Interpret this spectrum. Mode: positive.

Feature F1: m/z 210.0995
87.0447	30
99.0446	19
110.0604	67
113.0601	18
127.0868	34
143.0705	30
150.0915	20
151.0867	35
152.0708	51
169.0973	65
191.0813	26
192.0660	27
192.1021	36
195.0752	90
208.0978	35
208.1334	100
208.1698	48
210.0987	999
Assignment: Tentative composition C8H12N5O2+. The call may need more than this one scan. RT 2.2 min.

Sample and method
Listed for the study as a whole: Synechococcus, environmental samples
MS platform: Q Exactive HF-X
Preparation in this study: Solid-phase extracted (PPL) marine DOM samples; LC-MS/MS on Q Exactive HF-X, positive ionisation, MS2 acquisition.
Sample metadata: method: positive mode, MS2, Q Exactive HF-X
Dataset: DOM Interlab-LCMS 2021 - lab 18
